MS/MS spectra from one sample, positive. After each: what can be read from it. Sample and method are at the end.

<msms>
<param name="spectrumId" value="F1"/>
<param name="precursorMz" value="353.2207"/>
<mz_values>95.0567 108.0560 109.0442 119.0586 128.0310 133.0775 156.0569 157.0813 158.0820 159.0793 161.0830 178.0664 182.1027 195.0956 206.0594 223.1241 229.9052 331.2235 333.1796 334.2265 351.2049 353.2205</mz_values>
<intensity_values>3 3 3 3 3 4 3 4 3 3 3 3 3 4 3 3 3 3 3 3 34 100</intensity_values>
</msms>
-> Ion formula probably C20H30N2NaO2+. This scan alone may not settle the call. Eluted at 241 s.

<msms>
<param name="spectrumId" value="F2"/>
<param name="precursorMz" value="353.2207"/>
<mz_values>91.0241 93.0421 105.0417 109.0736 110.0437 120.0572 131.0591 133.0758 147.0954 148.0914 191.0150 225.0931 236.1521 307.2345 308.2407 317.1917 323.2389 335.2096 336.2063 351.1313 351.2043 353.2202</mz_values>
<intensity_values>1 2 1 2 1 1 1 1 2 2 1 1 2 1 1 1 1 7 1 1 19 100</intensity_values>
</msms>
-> Ion formula probably C20H30N2NaO2+. Eluted at 244 s.

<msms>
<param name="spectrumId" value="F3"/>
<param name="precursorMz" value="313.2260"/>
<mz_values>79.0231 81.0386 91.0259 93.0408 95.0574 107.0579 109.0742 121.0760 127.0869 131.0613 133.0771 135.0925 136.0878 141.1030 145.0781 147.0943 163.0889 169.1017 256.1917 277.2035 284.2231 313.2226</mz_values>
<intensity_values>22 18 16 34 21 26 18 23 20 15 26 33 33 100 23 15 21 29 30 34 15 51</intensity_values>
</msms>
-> Mass differences fit 2 H2O to 277.2035. By mass alone: 169.1017 C13H13+, 141.1030 C7H13N2O+, 127.0869 C6H11N2O+, 121.0760 C7H9N2+. Formula: undetermined. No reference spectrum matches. Eluted at 245 s.

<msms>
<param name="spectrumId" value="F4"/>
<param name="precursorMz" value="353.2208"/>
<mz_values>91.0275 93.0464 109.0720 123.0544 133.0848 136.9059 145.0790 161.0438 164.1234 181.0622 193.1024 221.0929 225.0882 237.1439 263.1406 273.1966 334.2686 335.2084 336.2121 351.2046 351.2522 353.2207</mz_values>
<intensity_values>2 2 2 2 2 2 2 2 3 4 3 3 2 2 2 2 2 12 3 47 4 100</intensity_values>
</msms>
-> Ion formula probably C20H30N2NaO2+. This scan alone may not settle the call. Eluted at 246 s.

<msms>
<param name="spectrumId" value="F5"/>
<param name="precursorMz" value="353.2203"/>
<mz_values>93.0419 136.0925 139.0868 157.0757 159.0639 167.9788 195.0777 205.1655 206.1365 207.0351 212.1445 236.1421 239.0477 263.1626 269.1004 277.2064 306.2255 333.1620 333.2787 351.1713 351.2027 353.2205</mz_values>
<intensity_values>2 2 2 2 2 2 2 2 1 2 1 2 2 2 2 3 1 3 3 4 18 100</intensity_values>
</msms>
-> Ion formula probably C20H30N2NaO2+. This scan alone may not settle the call. Eluted at 248 s.

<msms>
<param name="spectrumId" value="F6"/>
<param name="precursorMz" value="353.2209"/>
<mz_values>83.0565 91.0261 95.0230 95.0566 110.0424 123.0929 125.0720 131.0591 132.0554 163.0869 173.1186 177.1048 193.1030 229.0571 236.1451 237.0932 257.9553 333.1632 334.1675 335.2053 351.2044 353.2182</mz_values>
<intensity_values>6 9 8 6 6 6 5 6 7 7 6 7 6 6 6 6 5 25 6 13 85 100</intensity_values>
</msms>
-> Ion formula probably C20H30N2NaO2+. This scan alone may not settle the call. Eluted at 249 s.

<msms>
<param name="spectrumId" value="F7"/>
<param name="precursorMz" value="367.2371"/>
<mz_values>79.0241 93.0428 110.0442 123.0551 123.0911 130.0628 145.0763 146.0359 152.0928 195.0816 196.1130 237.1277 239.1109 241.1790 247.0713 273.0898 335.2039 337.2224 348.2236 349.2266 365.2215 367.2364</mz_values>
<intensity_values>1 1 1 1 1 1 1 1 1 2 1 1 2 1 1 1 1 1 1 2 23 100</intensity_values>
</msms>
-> Candidate ion formulas, none certain: C23H31N2O2+, score 0.55. The first would be C23H30N2O2 as [M+H]+. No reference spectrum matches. Eluted at 251 s.

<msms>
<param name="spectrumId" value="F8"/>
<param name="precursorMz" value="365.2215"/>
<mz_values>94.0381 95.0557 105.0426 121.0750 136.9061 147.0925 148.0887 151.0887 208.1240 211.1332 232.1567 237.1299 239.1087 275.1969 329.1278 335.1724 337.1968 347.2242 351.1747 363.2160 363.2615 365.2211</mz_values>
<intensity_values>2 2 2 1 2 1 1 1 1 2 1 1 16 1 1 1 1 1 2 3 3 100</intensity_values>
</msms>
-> Ion formula probably C21H30N2NaO2+. This ion alone may not settle the call. Eluted at 252 s.

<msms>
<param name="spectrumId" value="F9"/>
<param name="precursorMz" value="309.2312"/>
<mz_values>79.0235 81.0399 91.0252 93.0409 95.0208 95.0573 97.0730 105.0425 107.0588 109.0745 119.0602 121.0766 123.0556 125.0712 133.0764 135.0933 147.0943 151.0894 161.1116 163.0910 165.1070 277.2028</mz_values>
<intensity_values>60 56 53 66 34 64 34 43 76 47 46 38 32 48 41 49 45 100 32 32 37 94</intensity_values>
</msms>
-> By mass alone: 133.0764 C8H9N2+, 119.0602 C7H7N2+. Formula: undetermined. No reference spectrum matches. Eluted at 259 s.

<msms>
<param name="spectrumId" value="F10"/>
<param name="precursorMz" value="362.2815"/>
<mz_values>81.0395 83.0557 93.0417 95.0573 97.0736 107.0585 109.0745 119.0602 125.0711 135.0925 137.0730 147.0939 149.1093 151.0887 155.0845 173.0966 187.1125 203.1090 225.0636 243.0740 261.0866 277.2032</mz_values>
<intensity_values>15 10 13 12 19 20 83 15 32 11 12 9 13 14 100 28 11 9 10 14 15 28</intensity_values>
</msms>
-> By mass alone: 125.0711 C6H9N2O+, 119.0602 C7H7N2+. Formula: undetermined. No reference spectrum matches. Eluted at 259 s.

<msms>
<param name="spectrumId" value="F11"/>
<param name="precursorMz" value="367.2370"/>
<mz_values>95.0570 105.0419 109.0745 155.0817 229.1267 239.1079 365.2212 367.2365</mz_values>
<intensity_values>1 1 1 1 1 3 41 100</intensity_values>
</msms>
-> Candidate ion formulas, none certain: C23H31N2O2+, score 0.12. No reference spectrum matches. Eluted at 266 s.

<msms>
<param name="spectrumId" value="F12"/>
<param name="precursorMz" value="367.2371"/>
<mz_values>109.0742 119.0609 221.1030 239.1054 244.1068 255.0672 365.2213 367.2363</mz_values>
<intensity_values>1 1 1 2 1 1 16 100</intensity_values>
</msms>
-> Candidate ion formulas, none certain: C23H31N2O2+, score 0.15. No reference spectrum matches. Eluted at 268 s.

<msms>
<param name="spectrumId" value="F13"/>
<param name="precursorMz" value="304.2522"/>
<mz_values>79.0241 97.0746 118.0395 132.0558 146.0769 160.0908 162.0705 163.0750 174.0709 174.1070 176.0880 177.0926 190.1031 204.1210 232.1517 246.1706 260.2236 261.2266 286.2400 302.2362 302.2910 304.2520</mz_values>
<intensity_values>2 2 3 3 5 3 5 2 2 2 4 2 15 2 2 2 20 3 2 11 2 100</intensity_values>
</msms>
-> Mass differences fit H2O to 286.2400. Formula: undetermined. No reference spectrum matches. Eluted at 272 s.

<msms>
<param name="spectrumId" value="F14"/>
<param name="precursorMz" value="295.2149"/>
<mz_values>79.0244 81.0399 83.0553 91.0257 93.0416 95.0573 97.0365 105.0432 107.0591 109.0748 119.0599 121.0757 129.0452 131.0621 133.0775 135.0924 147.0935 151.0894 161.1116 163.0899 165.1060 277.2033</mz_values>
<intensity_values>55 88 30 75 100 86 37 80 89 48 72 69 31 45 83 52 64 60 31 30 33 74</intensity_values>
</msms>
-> Mass differences fit H2O to 277.2033. By mass alone: 121.0757 C7H9N2+, 119.0599 C7H7N2+. Formula: undetermined. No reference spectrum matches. Eluted at 276 s.

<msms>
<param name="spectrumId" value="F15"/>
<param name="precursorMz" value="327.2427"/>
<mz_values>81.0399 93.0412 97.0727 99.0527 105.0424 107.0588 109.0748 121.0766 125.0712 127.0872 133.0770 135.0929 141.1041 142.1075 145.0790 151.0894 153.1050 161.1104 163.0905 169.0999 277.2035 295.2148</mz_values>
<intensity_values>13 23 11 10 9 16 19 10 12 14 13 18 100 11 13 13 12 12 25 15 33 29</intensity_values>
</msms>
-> Mass differences fit CH4O to 295.2148. By mass alone: 127.0872 C6H11N2O+, 125.0712 C6H9N2O+. Formula: undetermined. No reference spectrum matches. Eluted at 277 s.

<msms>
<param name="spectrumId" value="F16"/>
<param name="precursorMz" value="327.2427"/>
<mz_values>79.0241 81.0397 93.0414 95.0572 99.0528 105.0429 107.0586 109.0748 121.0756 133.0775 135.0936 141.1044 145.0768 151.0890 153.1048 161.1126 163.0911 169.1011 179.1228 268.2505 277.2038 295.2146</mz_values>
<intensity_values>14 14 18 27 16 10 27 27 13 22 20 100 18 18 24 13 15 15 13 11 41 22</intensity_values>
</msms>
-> Mass differences fit CH4O to 295.2146. By mass alone: 169.1011 C13H13+, 121.0756 C7H9N2+. Formula: undetermined. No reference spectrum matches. Eluted at 278 s.

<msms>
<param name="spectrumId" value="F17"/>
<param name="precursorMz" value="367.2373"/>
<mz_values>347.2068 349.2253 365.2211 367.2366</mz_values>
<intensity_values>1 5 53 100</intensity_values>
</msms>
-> Ion formula probably C23H31N2O2+. This scan alone may not settle the call. Eluted at 279 s.

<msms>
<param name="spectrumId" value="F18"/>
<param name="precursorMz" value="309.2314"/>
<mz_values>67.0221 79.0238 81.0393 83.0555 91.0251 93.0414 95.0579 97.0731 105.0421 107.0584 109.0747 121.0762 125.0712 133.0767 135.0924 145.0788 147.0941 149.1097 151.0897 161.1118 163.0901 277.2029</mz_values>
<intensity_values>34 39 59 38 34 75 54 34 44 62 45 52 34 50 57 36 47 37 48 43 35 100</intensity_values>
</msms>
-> By mass alone: 121.0762 C7H9N2+. Formula: undetermined. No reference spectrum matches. Eluted at 283 s.

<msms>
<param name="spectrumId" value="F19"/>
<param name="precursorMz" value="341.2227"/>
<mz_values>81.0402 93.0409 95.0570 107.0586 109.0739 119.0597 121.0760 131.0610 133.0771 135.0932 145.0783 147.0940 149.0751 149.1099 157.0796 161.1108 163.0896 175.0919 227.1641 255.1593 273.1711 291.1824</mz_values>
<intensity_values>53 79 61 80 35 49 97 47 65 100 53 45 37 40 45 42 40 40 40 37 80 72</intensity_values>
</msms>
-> Ion formula probably C21H29N2O2+. Some main peaks are unassigned, so the spectrum may be mixed. Eluted at 288 s.

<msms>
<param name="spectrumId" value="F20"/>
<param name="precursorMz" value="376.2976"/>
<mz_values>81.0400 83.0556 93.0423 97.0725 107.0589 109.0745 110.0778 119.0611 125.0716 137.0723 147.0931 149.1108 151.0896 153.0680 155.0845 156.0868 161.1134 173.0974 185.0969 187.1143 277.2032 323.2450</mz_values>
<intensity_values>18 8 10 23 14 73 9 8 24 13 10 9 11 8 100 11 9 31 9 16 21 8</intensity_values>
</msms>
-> By mass alone: 125.0716 C6H9N2O+. Formula: undetermined. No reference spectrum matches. Eluted at 289 s.

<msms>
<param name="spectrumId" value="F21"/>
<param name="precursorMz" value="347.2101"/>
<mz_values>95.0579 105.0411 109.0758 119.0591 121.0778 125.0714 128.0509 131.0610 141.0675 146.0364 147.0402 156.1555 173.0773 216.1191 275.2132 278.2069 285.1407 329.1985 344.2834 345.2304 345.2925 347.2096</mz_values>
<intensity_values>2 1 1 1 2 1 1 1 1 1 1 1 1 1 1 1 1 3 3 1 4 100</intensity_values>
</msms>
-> Mass differences fit H2O to 329.1985. By mass alone: 125.0714 C6H9N2O+, 109.0758 C6H9N2+. Formula: undetermined. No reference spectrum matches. Eluted at 295 s.

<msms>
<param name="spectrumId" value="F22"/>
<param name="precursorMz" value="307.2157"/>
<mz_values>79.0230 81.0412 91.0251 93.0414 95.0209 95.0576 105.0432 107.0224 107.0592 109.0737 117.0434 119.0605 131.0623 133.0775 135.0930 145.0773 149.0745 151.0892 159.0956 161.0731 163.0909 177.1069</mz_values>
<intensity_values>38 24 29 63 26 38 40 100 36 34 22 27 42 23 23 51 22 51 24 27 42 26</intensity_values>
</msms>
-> By mass alone: 119.0605 C7H7N2+. Formula: undetermined. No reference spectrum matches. Eluted at 295 s.

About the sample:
Study organism: Several mushrooms species
Acquired on: impact HD
Setting: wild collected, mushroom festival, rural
Material: mushroom fruiting body tissue
Extract: methanol
Title: Mount Pisgah Mushrooms 2019 Samples
Accession: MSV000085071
